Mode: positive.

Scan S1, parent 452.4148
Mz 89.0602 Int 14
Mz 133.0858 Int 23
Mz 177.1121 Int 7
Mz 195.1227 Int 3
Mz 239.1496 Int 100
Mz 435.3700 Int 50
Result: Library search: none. No confident formula. Low-mass fragments fit 133.0858 C6H13O3+, 89.0602 C4H9O2+. Often a marker: 133.0858 (polyethylene glycol unit); isomers are possible. Eluted at 2.6 min.

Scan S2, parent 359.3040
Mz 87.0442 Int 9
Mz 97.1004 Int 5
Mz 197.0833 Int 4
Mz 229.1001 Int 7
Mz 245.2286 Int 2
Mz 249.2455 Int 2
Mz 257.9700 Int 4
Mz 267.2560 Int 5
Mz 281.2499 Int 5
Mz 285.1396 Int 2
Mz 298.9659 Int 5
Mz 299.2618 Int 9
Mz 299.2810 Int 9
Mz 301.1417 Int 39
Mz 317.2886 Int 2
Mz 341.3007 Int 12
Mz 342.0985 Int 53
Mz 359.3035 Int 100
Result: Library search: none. No confident formula. Losses from the precursor: C2H4O2 to 299.2810. Low-mass fragments fit 97.1004 C7H13+, 87.0442 C4H7O2+. Eluted at 2.9 min.

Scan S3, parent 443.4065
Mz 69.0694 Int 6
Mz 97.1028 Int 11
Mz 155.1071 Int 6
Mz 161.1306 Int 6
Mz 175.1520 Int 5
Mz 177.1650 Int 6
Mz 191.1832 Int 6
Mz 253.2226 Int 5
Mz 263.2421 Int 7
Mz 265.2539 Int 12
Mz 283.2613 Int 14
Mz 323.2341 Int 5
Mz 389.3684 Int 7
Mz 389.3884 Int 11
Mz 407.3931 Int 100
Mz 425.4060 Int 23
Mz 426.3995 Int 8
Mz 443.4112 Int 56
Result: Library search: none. No confident formula. Low-mass fragments fit 155.1071 C9H15O2+, 69.0694 C5H9+. Eluted at 3.0 min.

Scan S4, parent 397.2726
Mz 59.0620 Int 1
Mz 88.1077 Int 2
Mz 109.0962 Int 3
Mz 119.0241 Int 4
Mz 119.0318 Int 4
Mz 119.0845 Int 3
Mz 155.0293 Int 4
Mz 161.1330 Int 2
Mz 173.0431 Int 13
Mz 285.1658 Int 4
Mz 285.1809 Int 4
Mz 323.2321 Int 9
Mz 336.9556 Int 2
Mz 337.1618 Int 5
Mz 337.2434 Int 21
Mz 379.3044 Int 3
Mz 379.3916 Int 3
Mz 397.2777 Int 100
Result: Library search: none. No confident formula. Low-mass fragments fit 161.1330 C12H17+, 119.0845 C9H11+. Eluted at 3.8 min.

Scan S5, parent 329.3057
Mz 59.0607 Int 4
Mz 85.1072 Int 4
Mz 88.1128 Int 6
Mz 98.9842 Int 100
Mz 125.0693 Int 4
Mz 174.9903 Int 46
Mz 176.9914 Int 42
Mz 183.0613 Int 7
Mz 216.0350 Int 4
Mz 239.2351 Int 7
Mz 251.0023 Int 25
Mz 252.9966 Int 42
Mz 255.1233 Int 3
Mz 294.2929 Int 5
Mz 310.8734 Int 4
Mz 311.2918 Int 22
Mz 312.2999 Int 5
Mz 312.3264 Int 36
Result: Likely formula C20H40O3 ([M+H]+, ion C20H41O3+). Some main peaks are unassigned, so the spectrum may be mixed. Eluted at 4.0 min.

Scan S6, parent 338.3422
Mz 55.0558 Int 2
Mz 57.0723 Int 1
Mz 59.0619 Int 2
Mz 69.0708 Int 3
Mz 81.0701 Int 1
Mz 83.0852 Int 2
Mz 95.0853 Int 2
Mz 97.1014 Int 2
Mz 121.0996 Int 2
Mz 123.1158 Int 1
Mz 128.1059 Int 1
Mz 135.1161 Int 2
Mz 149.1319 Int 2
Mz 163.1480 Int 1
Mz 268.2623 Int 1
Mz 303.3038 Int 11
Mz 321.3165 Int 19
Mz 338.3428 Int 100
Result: The ion is C22H44NO+. Eluted at 4.6 min.

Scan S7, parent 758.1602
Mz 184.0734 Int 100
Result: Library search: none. No confident formula. Eluted at 6.8 min.

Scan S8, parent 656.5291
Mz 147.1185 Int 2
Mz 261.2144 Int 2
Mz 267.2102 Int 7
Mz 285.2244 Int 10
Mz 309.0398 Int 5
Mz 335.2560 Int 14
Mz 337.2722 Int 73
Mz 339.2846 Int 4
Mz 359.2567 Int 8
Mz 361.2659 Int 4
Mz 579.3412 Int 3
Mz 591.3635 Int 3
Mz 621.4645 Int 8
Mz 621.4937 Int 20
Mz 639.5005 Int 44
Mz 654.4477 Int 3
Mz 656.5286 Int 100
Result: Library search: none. No confident formula. Losses from the precursor: NH3 to 639.5005. Eluted at 6.9 min.

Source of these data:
Sample: run type: pooled QC; method: positive mode QTOF
Data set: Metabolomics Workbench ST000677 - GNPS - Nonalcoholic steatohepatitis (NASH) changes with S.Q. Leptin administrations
Tags: Metabolomics Workbench, ST000677, MS analysis
Accession: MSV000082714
